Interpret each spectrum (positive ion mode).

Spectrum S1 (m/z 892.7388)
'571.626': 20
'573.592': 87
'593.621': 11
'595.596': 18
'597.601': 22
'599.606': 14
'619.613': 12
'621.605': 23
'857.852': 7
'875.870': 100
The ion is C57H98NO6+. This scan alone may not settle the call. RT = 1575 s

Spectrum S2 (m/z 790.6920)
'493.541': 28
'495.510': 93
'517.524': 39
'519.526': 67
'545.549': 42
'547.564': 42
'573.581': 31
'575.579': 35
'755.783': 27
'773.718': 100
Ion formula probably C49H92NO6+. This scan alone may not settle the call. RT = 1579 s

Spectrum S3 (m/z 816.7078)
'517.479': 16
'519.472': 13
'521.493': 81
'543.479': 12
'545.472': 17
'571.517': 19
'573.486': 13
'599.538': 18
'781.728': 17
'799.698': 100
Ion formula probably C51H94NO6+. RT = 1581 s

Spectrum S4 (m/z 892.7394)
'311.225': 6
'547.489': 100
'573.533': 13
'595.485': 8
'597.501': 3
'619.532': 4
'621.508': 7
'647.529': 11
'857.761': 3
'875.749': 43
Ion C57H98NO6+, likely [M+NH4]+ of C57H94O6; structure open. Likely class: Glycerolipids. This scan alone may not settle the call. RT = 1584 s.
Peaks: 547.489 C39H63O+; 621.508 C38H69O6+; 647.529 C43H69NO3+•

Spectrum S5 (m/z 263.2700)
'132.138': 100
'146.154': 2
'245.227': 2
Ion formula probably C14H35N2O2+. RT = 1586 s.
Peaks: 132.138 C7H18NO+

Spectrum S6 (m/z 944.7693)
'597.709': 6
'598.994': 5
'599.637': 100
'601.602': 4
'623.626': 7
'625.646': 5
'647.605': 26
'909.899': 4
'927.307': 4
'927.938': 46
Ion formula probably C61H102NO6+. RT = 1590 s

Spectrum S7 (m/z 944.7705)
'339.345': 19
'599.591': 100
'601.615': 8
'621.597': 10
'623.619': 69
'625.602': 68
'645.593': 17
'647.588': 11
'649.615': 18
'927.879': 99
Ion formula probably C61H102NO6+. RT = 1599 s

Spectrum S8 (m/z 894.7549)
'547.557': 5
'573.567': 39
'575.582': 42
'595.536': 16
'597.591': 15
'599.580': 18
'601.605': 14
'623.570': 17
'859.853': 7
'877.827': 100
Ion formula probably C57H100NO6+. RT = 1601 s

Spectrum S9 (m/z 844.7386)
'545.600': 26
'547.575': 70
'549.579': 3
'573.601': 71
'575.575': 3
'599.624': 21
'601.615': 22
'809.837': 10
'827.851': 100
Ion formula probably C53H98NO6+. RT = 1604 s

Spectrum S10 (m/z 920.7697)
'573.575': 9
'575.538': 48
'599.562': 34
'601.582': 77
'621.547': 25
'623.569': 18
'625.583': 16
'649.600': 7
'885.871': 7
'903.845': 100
Ion formula probably C59H102NO6+. RT = 1611 s

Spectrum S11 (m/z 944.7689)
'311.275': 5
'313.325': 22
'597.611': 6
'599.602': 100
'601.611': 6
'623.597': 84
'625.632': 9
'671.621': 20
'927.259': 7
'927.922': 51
Ion formula probably C61H102NO6+. Likely class: Glycerolipids. RT = 1612 s.
Peaks: 599.602 C41H77NO+•; 623.597 C40H79O4+

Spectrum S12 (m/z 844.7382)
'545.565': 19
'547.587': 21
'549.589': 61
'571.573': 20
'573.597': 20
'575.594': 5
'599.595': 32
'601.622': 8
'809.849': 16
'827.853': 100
The ion is C53H98NO6+. This scan alone may not settle the call. RT = 1614 s

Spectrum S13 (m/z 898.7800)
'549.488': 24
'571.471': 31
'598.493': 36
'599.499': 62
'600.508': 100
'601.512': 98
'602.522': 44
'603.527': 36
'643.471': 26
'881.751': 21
Ion formula probably C57H102NO6+. The selected precursor is its M+2 isotope peak. RT = 1614 s

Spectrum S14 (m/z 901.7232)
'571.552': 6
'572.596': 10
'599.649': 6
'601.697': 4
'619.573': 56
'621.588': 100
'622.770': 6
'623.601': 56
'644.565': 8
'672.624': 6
The ion is C57H98NaO6+. This scan alone may not settle the call. RT = 1615 s

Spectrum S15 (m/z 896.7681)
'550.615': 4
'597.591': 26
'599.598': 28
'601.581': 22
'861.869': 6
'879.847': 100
Ion formula probably C57H102NO6+. Some main peaks are unassigned, so the spectrum may be mixed. RT = 1616 s

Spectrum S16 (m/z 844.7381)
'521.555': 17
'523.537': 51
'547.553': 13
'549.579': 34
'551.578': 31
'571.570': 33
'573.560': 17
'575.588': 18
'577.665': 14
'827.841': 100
Ion formula probably C53H98NO6+. RT = 1624 s

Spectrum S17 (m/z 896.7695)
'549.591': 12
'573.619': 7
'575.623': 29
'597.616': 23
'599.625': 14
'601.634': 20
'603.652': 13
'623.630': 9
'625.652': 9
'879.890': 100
Ion formula probably C57H102NO6+. RT = 1626 s

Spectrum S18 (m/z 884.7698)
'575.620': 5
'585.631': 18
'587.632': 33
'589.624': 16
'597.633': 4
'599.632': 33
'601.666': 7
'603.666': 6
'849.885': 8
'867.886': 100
Ion formula probably C56H102NO6+. Some main peaks are unassigned, so the spectrum may be mixed. RT = 1626 s

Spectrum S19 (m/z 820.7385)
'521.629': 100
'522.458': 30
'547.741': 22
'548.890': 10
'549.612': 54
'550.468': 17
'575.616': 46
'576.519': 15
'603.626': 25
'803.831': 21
Ion formula probably C51H98NO6+. RT = 1628 s

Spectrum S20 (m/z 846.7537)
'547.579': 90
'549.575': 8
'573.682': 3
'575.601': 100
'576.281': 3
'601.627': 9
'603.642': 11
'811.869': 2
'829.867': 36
The ion is C53H100NO6+. Likely class: Glycerolipids. This scan alone may not settle the call. RT = 1630 s.
Peaks: 547.579 C38H75O+; 601.627 C42H81O+

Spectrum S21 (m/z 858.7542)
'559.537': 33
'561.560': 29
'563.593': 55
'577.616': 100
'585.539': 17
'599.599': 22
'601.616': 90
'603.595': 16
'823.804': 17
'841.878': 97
Ion formula probably C54H100NO6+. RT = 1633 s.
Peaks: 561.560 C38H73O2+; 599.599 C38H79O4+

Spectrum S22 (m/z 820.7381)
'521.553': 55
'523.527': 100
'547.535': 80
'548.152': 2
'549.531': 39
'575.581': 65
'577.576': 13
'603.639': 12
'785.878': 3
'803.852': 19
The ion is C51H98NO6+. This scan alone may not settle the call. RT = 1637 s

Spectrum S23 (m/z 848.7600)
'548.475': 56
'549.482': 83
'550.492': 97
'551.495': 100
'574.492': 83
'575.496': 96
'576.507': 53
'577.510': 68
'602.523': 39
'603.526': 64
The ion is C53H100NO6+. The selected precursor is its M+2 isotope peak. RT = 1641 s

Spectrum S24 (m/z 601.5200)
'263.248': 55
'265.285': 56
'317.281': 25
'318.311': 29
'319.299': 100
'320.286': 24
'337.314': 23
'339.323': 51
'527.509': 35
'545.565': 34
Ion formula probably C39H69O4+. This scan alone may not settle the call. RT = 1644 s

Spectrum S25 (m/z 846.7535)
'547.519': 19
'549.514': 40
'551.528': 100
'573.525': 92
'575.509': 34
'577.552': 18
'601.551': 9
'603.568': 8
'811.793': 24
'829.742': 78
Ion formula probably C53H100NO6+. RT = 1648 s

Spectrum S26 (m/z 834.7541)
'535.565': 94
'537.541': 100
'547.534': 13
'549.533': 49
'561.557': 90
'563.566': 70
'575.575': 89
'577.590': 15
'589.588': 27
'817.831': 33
Ion formula probably C52H100NO6+. RT = 1650 s

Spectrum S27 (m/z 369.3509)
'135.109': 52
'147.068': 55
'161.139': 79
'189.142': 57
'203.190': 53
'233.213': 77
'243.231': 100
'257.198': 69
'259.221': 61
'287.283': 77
The ion is C27H45+. This scan alone may not settle the call. Some main peaks are unassigned, so the spectrum may be mixed. RT = 1654 s

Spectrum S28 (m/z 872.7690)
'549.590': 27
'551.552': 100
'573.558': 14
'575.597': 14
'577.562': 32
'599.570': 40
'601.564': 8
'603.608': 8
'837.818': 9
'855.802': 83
Ion formula probably C55H102NO6+. RT = 1656 s

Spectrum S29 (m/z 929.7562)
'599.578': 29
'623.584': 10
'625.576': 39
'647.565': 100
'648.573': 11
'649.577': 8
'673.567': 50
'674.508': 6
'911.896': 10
The ion is C59H102NaO6+. This scan alone may not settle the call. RT = 1656 s

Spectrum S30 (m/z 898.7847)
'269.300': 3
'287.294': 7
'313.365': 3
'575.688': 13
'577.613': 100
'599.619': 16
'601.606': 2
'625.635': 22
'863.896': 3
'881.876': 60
Ion formula probably C57H104NO6+. RT = 1658 s

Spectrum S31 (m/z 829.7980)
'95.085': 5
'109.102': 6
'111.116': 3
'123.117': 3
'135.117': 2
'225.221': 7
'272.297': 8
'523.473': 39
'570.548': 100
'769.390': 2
Fragments with one fitting formula: 109.102 C8H13+, 95.085 C7H11+. RT = 1658 s

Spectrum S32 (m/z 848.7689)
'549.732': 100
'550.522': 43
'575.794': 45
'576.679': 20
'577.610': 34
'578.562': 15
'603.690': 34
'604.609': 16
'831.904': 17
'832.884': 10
Ion formula probably C53H102NO6+. RT = 1658 s

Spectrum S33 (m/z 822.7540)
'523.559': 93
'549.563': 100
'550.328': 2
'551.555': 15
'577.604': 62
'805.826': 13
The ion is C51H100NO6+. This scan alone may not settle the call. RT = 1660 s

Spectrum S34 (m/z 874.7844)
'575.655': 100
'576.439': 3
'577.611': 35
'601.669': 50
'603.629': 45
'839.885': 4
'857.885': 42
Ion formula probably C55H104NO6+. This scan alone may not settle the call. RT = 1662 s

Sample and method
Organism or sample type: Homo sapiens
Mass spectrometer: LTQ Velos ETD
Preparation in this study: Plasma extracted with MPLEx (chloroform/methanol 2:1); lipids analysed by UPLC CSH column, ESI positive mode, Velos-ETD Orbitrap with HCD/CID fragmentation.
Material: blood plasma
Method: LC-MS/MS lipidomics, positive mode
Data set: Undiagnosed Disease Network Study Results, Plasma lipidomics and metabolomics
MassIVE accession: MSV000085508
